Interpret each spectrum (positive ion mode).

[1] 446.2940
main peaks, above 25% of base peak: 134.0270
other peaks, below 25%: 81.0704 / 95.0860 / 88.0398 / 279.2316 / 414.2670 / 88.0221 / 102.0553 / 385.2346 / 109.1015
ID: Fragments with one fitting formula: 109.1015 C8H13+, 102.0553 C4H8NO2+, 95.0860 C7H11+, 88.0398 C3H6NO2+, 81.0704 C6H9+. Formula candidates: C23H44NO5S+, score 0.46. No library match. Elutes at 623 s.

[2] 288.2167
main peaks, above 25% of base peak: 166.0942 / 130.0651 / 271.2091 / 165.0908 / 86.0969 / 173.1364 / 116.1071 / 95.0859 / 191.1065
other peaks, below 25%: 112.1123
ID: Tentative composition C15H30NO4+. (p = 0.61). Elutes at 619 s.
Peaks: 95.0859: C7H11+

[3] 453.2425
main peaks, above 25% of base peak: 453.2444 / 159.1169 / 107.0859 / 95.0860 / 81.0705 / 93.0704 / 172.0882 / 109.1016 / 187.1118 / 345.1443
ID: Fragments with one fitting formula: 159.1169 C12H15+, 109.1016 C8H13+, 107.0859 C8H11+, 95.0860 C7H11+, 93.0704 C7H9+. No formula scored well. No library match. Elutes at 630 s.

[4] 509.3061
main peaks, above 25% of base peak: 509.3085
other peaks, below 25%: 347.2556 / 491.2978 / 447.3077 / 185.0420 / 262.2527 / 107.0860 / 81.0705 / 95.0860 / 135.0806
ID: Formula candidates: C23H45N2O10+, score 0.73. If right, neutral C23H44N2O10, [M+H]+. Under C23H45N2O10+: assigned ions: 491.2978 C23H43N2O9+, 447.3077 C22H43N2O7+, 347.2556 C17H35N2O5+, 262.2527 C18H32N+, 135.0806 C9H11O+, 107.0860 C8H11+, 95.0860 C7H11+, 81.0705 C6H9+. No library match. Elutes at 628 s.

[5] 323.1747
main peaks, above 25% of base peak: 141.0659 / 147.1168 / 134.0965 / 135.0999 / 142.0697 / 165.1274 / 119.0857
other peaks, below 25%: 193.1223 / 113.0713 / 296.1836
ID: Fragments with one fitting formula: 165.1274 C11H17O+, 147.1168 C11H15+, 141.0659 C6H9N2O2+, 134.0965 C9H12N+, 119.0857 C9H11+, 113.0713 C5H9N2O+. Formula candidates: C20H23N2O2+, score 0.27. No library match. Elutes at 618 s.

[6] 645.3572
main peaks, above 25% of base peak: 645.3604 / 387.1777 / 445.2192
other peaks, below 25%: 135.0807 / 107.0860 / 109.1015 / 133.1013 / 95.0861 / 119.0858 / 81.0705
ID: Fragments with one fitting formula: 135.0807 C9H11O+, 133.1013 C10H13+, 119.0858 C9H11+, 109.1015 C8H13+, 107.0860 C8H11+, 95.0861 C7H11+. No formula scored well. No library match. Elutes at 633 s.

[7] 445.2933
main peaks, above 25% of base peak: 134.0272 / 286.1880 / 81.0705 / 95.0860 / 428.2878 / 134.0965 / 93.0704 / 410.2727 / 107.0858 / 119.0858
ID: Fragments with one fitting formula: 134.0965 C9H12N+, 119.0858 C9H11+, 107.0858 C8H11+, 95.0860 C7H11+, 93.0704 C7H9+. No formula scored well. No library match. Elutes at 634 s.

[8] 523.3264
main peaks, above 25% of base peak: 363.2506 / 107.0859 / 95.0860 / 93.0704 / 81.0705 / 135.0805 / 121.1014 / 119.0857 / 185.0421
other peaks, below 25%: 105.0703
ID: Fragments with one fitting formula: 135.0805 C9H11O+, 121.1014 C9H13+, 119.0857 C9H11+, 107.0859 C8H11+, 105.0703 C8H9+, 95.0860 C7H11+, 93.0704 C7H9+, 81.0705 C6H9+. No formula scored well. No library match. Elutes at 631 s.

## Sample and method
Sample origin: Streptomyces scabies
Instrument: Q Exactive
Sample: medium: OBA; extract: methanol; genotype: knockout
Data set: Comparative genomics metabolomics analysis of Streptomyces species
